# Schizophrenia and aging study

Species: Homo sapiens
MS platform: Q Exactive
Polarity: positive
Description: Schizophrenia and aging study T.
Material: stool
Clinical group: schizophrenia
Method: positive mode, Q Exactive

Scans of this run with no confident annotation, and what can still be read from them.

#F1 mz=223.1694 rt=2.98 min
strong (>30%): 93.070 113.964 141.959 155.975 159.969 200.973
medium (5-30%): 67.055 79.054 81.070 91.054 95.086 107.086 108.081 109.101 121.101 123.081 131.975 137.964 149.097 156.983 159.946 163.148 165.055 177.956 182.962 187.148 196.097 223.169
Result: Ion C14H23O2+, likely [M+H]+ of C14H22O2; structure open. Much of the strong signal is not assigned to this ion.

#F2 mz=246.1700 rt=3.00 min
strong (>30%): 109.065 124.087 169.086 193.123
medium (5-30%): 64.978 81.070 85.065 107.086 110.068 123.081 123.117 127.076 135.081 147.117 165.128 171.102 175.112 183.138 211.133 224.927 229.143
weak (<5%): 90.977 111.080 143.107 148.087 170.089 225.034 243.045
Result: Ion C12H24NO4+, likely [M+NH4]+ of C12H20O4; structure open.
Fragment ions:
  m/z 81.070 C6H9+
  m/z 85.065 C5H9O+
  m/z 107.086 C8H11+
  m/z 109.065 C7H9O+
  m/z 111.080 C7H11O+
  m/z 123.081 C8H11O+
  m/z 123.117 C9H15+
  m/z 127.076 C7H11O2+
  m/z 135.081 C9H11O+
  m/z 147.117 C11H15+
  m/z 165.128 C11H17O+
  m/z 169.086 C9H13O3+
  m/z 171.102 C9H15O3+
  m/z 175.112 C12H15O+
  m/z 183.138 C11H19O2+
  m/z 193.123 C12H17O2+
  m/z 211.133 C12H19O3+
  m/z 229.143 C12H21O4+

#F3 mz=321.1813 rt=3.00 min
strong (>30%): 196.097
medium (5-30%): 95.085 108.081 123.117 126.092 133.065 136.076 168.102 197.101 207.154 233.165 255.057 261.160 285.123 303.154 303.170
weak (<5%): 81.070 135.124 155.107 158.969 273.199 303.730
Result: Best ion formula, uncertain: C17H25N2O4+.
Fragment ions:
  m/z 81.070 C6H9+
  m/z 95.085 C7H11+
  m/z 108.081 C7H10N+
  m/z 123.117 C9H15+
  m/z 126.092 C7H12NO+
  m/z 133.065 C9H9O+
  m/z 136.076 C8H10NO+
  m/z 155.107 C9H15O2+
  m/z 168.102 C9H14NO2+
  m/z 196.097 C10H14NO3+
  m/z 233.165 C14H21N2O+
  m/z 261.160 C15H21N2O2+
  m/z 303.170 C17H23N2O3+

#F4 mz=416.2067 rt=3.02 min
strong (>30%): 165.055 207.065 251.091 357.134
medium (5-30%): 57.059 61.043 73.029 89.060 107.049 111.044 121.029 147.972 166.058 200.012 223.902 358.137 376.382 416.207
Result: Best ion formula, uncertain: C23H30NO6+.
Fragment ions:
  m/z 73.029 C3H5O2+
  m/z 107.049 C7H7O+
  m/z 111.044 C6H7O2+
  m/z 121.029 C7H5O2+
  m/z 165.055 C9H9O3+
  m/z 207.065 C11H11O4+
  m/z 251.091 C13H15O5+
  m/z 357.134 C20H21O6+
  m/z 416.207 C23H30NO6+ (precursor)

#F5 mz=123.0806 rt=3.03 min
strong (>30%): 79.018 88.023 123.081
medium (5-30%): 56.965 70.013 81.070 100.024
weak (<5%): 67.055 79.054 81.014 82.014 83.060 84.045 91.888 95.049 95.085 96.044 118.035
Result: Ion C8H11O+, likely [M+H]+ of C8H10O; structure open.

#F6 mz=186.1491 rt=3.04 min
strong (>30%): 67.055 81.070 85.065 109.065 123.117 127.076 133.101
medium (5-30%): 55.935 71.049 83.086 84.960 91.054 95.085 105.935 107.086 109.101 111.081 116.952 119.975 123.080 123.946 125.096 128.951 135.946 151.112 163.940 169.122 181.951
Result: Ion C10H20NO2+, likely [M+NH4]+ of C10H16O2; structure open.
Fragment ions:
  m/z 67.055 C5H7+
  m/z 71.049 C4H7O+
  m/z 81.070 C6H9+
  m/z 83.086 C6H11+
  m/z 85.065 C5H9O+
  m/z 91.054 C7H7+
  m/z 95.085 C7H11+
  m/z 107.086 C8H11+
  m/z 109.065 C7H9O+
  m/z 109.101 C8H13+
  m/z 111.081 C7H11O+
  m/z 123.080 C8H11O+
  m/z 123.117 C9H15+
  m/z 125.096 C8H13O+
  m/z 127.076 C7H11O2+
  m/z 133.101 C10H13+
  m/z 151.112 C10H15O+
  m/z 169.122 C10H17O2+

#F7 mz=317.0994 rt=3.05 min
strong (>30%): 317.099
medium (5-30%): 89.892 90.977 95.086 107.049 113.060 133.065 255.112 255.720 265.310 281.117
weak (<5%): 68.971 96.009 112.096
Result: Best ion formula, uncertain: C15H18NaO6+. Another ion of the same compound would help confirm this.

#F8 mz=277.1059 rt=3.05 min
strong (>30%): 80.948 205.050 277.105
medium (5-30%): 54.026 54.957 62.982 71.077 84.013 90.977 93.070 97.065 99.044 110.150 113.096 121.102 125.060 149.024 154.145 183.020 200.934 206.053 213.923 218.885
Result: By mass alone: 125.060 C7H9O2+, 121.102 C9H13+, 113.096 C7H13O+, 99.044 C5H7O2+, 97.065 C6H9O+, 93.070 C7H9+.

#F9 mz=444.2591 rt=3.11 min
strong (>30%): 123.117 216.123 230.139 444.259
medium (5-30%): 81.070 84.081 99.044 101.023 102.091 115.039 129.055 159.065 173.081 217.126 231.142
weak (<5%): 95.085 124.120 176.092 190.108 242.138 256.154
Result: Best ion formula, uncertain: C22H38NO8+.
Fragment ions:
  m/z 81.070 C6H9+
  m/z 84.081 C5H10N+
  m/z 99.044 C5H7O2+
  m/z 101.023 C4H5O3+
  m/z 102.091 C5H12NO+
  m/z 115.039 C5H7O3+
  m/z 123.117 C9H15+
  m/z 129.055 C6H9O3+
  m/z 159.065 C7H11O4+
  m/z 173.081 C8H13O4+
  m/z 216.123 C10H18NO4+
  m/z 230.139 C11H20NO4+
  m/z 256.154 C13H22NO4+
  m/z 444.259 C22H38NO8+ (precursor)
Possible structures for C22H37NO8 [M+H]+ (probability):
  CCOC(=O)CCC(=O)OCCN1C(C)(C)CC(OC(=O)CCC(=O)OC)CC1(C)C (in silico) (0.12)
  none of these (0.88)

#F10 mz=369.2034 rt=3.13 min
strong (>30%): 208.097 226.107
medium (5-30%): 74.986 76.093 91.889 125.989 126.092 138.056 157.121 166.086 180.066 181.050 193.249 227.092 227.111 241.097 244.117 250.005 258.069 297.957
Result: By mass alone: 138.056 C7H8NO2+, 126.092 C7H12NO+.

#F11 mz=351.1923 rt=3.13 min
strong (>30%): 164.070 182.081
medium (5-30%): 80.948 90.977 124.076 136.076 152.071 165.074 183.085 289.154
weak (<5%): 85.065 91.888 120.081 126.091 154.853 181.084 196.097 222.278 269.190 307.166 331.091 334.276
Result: By mass alone: 152.071 C8H10NO2+, 136.076 C8H10NO+, 124.076 C7H10NO+.

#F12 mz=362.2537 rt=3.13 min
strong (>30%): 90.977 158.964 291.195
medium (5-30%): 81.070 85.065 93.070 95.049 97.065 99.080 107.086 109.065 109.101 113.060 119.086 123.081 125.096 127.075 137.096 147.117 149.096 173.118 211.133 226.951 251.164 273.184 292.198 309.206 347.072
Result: Ion C18H36NO6+, likely [M+NH4]+ of C18H32O6; structure open.
Fragment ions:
  m/z 81.070 C6H9+
  m/z 85.065 C5H9O+
  m/z 93.070 C7H9+
  m/z 95.049 C6H7O+
  m/z 97.065 C6H9O+
  m/z 99.080 C6H11O+
  m/z 107.086 C8H11+
  m/z 109.065 C7H9O+
  m/z 109.101 C8H13+
  m/z 113.060 C6H9O2+
  m/z 119.086 C9H11+
  m/z 123.081 C8H11O+
  m/z 125.096 C8H13O+
  m/z 127.075 C7H11O2+
  m/z 137.096 C9H13O+
  m/z 147.117 C11H15+
  m/z 149.096 C10H13O+
  m/z 173.118 C9H17O3+
  m/z 251.164 C15H23O3+
  m/z 273.184 C18H25O2+
  m/z 291.195 C18H27O3+
  m/z 309.206 C18H29O4+

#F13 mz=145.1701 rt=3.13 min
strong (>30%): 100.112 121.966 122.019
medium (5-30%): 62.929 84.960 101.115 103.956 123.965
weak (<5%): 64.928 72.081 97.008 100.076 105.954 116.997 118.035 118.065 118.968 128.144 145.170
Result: Ion C8H21N2+, likely [M+H]+ of C8H20N2; structure open. Much of the strong signal is not assigned to this ion.

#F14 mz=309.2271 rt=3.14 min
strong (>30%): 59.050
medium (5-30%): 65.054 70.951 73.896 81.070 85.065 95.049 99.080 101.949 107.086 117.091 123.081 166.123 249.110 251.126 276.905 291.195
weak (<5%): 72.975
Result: Tentatively PPG (5), CC(O)COC(C)COC(C)COC(C)COC(C)CO (C15H32O6, [M+H]+). Class: Organooxygen compounds.
Fragment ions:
  m/z 59.050 C3H7O+
  m/z 81.070 C6H9+
  m/z 85.065 C5H9O+
  m/z 95.049 C6H7O+
  m/z 99.080 C6H11O+
  m/z 107.086 C8H11+
  m/z 117.091 C6H13O2+
  m/z 123.081 C8H11O+
Possible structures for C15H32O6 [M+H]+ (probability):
  PPG (5), CC(O)COC(C)COC(C)COC(C)COC(C)CO (0.68)
  CC(O)COC(C)COCC(C)OCC(C)OCC(C)O (0.05)
  2-[2-(2-hydroxypropoxy)propoxy]-7-methyloctane-1,5,7-triol, CC(O)COC(C)COC(CO)CCC(O)CC(C)(C)O (0.04)
  none of these (0.23)

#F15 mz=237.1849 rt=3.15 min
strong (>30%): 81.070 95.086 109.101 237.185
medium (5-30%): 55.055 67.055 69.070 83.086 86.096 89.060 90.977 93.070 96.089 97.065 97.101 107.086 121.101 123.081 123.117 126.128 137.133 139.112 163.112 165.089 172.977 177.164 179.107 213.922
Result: Neutral losses: C2H4O2 to 177.164. By mass alone: 163.112 C11H15O+, 139.112 C9H15O+, 137.133 C10H17+, 123.117 C9H15+, 123.081 C8H11O+, 121.101 C9H13+, 109.101 C8H13+, 107.086 C8H11+, 97.101 C7H13+, 97.065 C6H9O+, 95.086 C7H11+, 93.070 C7H9+, 89.060 C4H9O2+, 86.096 C5H12N+, 83.086 C6H11+, 81.070 C6H9+, 69.070 C5H9+, 67.055 C5H7+, 55.055 C4H7+.

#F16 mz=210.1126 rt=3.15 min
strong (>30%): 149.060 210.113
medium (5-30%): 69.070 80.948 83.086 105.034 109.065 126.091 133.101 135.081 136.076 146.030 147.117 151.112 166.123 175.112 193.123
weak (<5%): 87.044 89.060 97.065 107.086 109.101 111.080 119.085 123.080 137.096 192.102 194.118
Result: Tentatively N,N-bis(2-hydroxyethyl)benzamide, O=C(c1ccccc1)N(CCO)CCO (C11H15NO3, [M+H]+).
Fragment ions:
  m/z 69.070 C5H9+
  m/z 83.086 C6H11+
  m/z 87.044 C4H7O2+
  m/z 97.065 C6H9O+
  m/z 105.034 C7H5O+
  m/z 107.086 C8H11+
  m/z 109.065 C7H9O+
  m/z 109.101 C8H13+
  m/z 111.080 C7H11O+
  m/z 119.085 C9H11+
  m/z 123.080 C8H11O+
  m/z 126.091 C7H12NO+
  m/z 133.101 C10H13+
  m/z 135.081 C9H11O+
  m/z 136.076 C8H10NO+
  m/z 137.096 C9H13O+
  m/z 149.060 C9H9O2+
  m/z 151.112 C10H15O+
  m/z 166.123 C10H16NO+
  m/z 192.102 C11H14NO2+
  m/z 210.113 C11H16NO3+ (precursor)
Possible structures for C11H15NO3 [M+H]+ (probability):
  N,N-bis(2-hydroxyethyl)benzamide, O=C(c1ccccc1)N(CCO)CCO (0.65)
  none of these (0.35)

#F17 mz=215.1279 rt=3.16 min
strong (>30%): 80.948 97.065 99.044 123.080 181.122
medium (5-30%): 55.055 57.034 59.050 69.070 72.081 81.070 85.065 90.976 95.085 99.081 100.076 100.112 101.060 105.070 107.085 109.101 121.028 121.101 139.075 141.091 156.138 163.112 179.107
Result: Best ion formula, uncertain: C11H19O4+.
Fragment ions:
  m/z 55.055 C4H7+
  m/z 57.034 C3H5O+
  m/z 59.050 C3H7O+
  m/z 69.070 C5H9+
  m/z 81.070 C6H9+
  m/z 85.065 C5H9O+
  m/z 95.085 C7H11+
  m/z 97.065 C6H9O+
  m/z 99.044 C5H7O2+
  m/z 99.081 C6H11O+
  m/z 101.060 C5H9O2+
  m/z 105.070 C8H9+
  m/z 107.085 C8H11+
  m/z 109.101 C8H13+
  m/z 121.101 C9H13+
  m/z 123.080 C8H11O+
  m/z 139.075 C8H11O2+
  m/z 141.091 C8H13O2+
  m/z 179.107 C11H15O2+

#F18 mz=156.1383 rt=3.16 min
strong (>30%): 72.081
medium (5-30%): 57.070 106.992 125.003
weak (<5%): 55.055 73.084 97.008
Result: Ion C9H18NO+, likely [M+H]+ of C9H17NO; structure open.
Fragment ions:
  m/z 57.070 C4H9+
  m/z 72.081 C4H10N+

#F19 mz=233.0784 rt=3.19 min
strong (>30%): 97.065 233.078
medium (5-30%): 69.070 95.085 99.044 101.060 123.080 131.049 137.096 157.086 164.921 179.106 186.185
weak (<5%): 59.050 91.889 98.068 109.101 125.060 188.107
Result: Best ion formula, uncertain: C11H14NaO4+. A better scan would help confirm this.
Fragment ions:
  m/z 59.050 C3H7O+
  m/z 69.070 C5H9+
  m/z 95.085 C7H11+
  m/z 97.065 C6H9O+
  m/z 99.044 C5H7O2+
  m/z 101.060 C5H9O2+
  m/z 109.101 C8H13+
  m/z 123.080 C8H11O+
  m/z 125.060 C7H9O2+
  m/z 131.049 C9H7O+
  m/z 137.096 C9H13O+
  m/z 157.086 C8H13O3+
  m/z 233.078 C11H14NaO4+ (precursor)
